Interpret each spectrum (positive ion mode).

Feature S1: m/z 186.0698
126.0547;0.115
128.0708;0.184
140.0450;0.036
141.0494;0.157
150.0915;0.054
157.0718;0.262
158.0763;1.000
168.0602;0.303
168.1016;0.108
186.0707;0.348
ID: Ion formula C6H9N4O3+; adduct and structure open. The selected precursor is its M+1 isotope peak. RT = 5.2 min

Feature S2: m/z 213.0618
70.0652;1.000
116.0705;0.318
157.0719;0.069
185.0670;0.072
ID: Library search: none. No confident formula. By mass alone: 116.0705 C5H10NO2+, 70.0652 C4H8N+. Possible markers: 70.0652 (proline immonium). RT = 5.3 min

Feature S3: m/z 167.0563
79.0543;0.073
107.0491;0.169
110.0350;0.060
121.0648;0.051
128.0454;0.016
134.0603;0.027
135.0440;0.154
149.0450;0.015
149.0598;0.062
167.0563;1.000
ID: Ion formula C6H7N4O2+; adduct and structure open. Another ion of the same compound would help confirm this. RT = 5.3 min

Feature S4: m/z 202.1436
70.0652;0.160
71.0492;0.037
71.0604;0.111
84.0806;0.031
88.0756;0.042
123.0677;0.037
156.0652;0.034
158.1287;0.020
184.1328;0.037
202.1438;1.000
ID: Best ion formula, uncertain: C10H20NO3+. This spectrum alone may not be enough to confirm it. RT = 5.4 min

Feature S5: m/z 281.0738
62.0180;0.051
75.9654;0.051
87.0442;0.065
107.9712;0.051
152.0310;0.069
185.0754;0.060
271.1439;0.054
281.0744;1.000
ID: Best ion formula, uncertain: C10H14N2NaO6+. Another ion of the same compound would help confirm this. RT = 5.4 min

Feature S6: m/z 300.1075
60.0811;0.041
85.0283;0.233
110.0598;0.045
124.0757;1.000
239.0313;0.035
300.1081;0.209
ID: Likely formula C13H17NO7 ([M+H]+, ion C13H18NO7+). RT = 5.4 min

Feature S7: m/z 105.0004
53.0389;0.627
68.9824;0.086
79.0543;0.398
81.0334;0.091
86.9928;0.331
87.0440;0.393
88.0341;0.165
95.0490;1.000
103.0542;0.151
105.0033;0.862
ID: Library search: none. No confident formula. RT = 5.5 min

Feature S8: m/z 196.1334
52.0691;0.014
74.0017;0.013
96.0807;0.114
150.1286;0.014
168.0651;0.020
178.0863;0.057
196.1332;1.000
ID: Fragments: 150.1286 C10H16N+, 96.0807 C6H10N+. Best ion formula, uncertain: C11H18NO2+. RT = 5.5 min

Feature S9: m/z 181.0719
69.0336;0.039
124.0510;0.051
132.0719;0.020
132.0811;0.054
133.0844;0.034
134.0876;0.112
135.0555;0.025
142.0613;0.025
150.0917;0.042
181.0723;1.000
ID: Assigned ions: 142.0613 C5H8N3O2+, 124.0510 C5H6N3O+, 69.0336 C4H5O+. Likely formula C7H8N4O2 ([M+H]+, ion C7H9N4O2+). RT = 5.6 min

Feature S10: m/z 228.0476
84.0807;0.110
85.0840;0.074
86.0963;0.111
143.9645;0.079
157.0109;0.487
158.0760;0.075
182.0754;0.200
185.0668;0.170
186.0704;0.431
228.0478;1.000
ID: Ion formula C7H11NNaO6+; adduct and structure open. Another ion of the same compound would help confirm this. RT = 5.6 min

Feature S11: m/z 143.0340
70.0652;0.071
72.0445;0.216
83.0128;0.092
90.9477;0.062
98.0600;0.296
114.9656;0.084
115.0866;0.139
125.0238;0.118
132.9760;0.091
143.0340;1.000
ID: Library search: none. No confident formula. Neutral losses: H2O to 125.0238, C2H4O2 to 83.0128. By mass alone: 125.0238 C6H5O3+, 83.0128 C4H3O2+. RT = 5.6 min

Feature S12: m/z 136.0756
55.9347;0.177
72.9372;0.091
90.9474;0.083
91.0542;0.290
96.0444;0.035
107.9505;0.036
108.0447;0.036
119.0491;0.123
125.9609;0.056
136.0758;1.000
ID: Ion formula C8H10NO+; adduct and structure open. This scan alone may not settle the call. RT = 5.6 min

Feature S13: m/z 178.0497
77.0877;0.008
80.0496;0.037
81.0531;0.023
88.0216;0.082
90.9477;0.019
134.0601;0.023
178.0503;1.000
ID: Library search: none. No confident formula. Neutral losses: CO2 to 134.0601. By mass alone: 80.0496 C5H6N+. RT = 5.7 min

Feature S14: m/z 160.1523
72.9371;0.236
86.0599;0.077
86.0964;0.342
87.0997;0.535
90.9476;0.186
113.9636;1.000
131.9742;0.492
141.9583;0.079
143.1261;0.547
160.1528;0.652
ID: Ion formula C8H19N2O+; adduct and structure open. The selected precursor is its M+1 isotope peak. RT = 5.8 min

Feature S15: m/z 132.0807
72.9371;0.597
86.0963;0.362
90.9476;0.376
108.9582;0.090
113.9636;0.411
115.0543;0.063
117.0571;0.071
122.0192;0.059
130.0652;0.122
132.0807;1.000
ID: Best ion formula, uncertain: C9H10N+. May be an in-source fragment. Much of the strong signal is not assigned to this ion. RT = 5.8 min

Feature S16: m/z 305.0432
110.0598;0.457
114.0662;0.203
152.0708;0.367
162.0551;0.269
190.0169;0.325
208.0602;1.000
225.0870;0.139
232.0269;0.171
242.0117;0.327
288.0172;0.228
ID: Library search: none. Ranked ion formulas (unconfirmed): C10H13N2O7S+ 0.76. Top candidate: [M+H]+ of C10H12N2O7S. Under C10H13N2O7S+: fragments: 208.0602 C10H10NO4+, 110.0598 C6H8NO+. Neutral losses: NH3 to 288.0172, SO3 to 225.0870. RT = 5.8 min

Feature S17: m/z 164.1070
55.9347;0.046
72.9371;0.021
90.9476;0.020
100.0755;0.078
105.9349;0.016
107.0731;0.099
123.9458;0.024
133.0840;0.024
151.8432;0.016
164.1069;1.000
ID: Ion formula C10H14NO+; adduct and structure open. RT = 5.8 min

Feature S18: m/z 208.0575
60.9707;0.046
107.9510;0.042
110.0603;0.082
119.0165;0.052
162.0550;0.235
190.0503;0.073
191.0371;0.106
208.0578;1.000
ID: Ion formula C8H11NNaO4+; adduct and structure open. Another ion of the same compound would help confirm this. RT = 5.8 min

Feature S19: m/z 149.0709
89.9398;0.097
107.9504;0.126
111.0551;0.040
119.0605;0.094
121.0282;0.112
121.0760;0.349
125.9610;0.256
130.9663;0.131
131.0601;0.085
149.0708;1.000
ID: Ion formula C8H9N2O+; adduct and structure open. RT = 6.1 min

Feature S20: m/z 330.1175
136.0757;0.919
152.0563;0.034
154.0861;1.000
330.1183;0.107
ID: Best ion formula, uncertain: C14H20NO8+. RT = 6.2 min

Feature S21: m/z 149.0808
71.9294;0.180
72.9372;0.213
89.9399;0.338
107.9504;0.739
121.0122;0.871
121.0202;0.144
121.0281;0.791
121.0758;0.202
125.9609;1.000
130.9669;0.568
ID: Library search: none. No confident formula. By mass alone: 121.0758 C7H9N2+. RT = 6.3 min

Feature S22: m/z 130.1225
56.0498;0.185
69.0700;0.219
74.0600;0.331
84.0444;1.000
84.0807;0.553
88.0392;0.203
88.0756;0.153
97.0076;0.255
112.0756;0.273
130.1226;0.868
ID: Assigned ions: 84.0807 C5H10N+, 74.0600 C3H8NO+, 69.0700 C5H9+. Best ion formula, uncertain: C7H16NO+. RT = 6.3 min

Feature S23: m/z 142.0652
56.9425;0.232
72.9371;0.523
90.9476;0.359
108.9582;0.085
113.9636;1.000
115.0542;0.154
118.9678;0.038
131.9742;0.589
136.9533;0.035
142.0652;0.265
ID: Reads as inorganic or metal-containing ion. RT = 6.3 min

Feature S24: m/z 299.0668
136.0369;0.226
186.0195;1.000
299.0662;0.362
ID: Likely formula C10H16N2O5S ([M+Na]+, ion C10H16N2NaO5S+). Another ion of the same compound would help confirm this. RT = 6.4 min

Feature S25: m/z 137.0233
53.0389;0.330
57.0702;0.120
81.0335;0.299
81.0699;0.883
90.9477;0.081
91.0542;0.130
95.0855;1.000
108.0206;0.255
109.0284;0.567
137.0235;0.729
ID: Best ion formula, uncertain: C7H5O3+. This spectrum alone may not be enough to confirm it. RT = 6.4 min

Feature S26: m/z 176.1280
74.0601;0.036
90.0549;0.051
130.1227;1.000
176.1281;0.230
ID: Fragments: 130.1227 C7H16NO+, 90.0549 C3H8NO2+. [M+H]+ of C8H17NO3; a weak lead is 2-(2-hydroxyethylamino)-4-methylpentanoic acid, CC(C)CC(NCCO)C(=O)O or something close to it. RT = 6.5 min.
Ranked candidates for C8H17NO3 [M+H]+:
- 2-(2-hydroxyethylamino)-4-methylpentanoic acid, CC(C)CC(NCCO)C(=O)O, p=0.55
- other, p=0.45

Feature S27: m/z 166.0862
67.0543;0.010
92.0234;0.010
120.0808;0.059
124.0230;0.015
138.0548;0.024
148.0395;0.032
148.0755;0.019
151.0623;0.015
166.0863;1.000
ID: Assigned ions: 148.0755 C9H10NO+, 138.0548 C7H8NO2+, 120.0808 C8H10N+. [M+H]+ of C9H11NO2; best candidate, uncertain: Atrolactamide, CC(O)(C(N)=O)c1ccccc1. RT = 6.5 min.
Ranked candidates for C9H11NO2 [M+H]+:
- Atrolactamide, CC(O)(C(N)=O)c1ccccc1, p=0.52
- other, p=0.48

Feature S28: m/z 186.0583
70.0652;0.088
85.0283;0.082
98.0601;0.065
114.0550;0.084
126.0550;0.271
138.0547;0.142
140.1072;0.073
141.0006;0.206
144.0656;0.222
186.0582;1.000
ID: Assigned ions: 141.0006 C6H5O2S+, 138.0547 C7H8NO2+, 126.0550 C6H8NO2+, 114.0550 C5H8NO2+, 85.0283 C4H5O2+, 70.0652 C4H8N+. Best ion formula, uncertain: C8H12NO2S+. RT = 6.5 min

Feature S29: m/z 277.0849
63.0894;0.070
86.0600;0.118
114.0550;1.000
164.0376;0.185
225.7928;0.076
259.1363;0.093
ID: Likely formula C10H16N2O5S ([M+H]+, ion C10H17N2O5S+). RT = 6.5 min

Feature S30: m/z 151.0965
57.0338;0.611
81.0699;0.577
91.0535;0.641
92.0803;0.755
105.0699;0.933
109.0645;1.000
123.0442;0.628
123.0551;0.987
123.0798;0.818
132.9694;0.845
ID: Best ion formula, uncertain: C6H15O4+. RT = 6.6 min

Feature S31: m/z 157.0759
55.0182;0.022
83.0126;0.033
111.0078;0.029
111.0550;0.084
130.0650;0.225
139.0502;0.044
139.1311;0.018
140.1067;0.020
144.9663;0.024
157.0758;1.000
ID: Best ion formula, uncertain: C10H9N2+. May be an in-source fragment. RT = 6.6 min

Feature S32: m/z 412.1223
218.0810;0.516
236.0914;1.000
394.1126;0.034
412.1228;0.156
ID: Fragments: 236.0914 C12H14NO4+, 218.0810 C12H12NO3+. Best ion formula, uncertain: C18H22NO10+. RT = 6.7 min

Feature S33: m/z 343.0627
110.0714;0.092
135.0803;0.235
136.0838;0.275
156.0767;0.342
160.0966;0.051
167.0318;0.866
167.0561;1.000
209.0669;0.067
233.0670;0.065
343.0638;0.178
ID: Ion formula C12H16NaO10+; adduct and structure open. This scan alone may not settle the call. RT = 6.7 min

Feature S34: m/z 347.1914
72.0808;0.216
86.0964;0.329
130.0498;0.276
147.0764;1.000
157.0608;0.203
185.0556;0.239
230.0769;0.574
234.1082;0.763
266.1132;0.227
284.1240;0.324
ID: Main product ions: 234.1082 C8H16N3O5+, 230.0769 C8H12N3O5+, 147.0764 C5H11N2O3+. Best ion formula, uncertain: C14H27N4O6+. RT = 6.7 min.
Ranked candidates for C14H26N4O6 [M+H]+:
- Leu-Ser-Gln, CC(C)CC(N)C(=O)NC(CO)C(=O)NC(CCC(N)=O)C(=O)O, p=0.04
- Ile-Gln-Ser, CCC(C)C(N)C(=O)NC(CCC(N)=O)C(=O)NC(CO)C(=O)O, p=0.04
- Ile-Ser-Gln, CCC(C)C(N)C(=O)NC(CO)C(=O)NC(CCC(N)=O)C(=O)O, p=0.03
- other, p=0.89

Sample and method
Sample origin: Homo sapiens
Sample metadata: material: urine; treatment: smokers; method: LC-MS/MS positive, data-dependent MS2 setting IE1
Project: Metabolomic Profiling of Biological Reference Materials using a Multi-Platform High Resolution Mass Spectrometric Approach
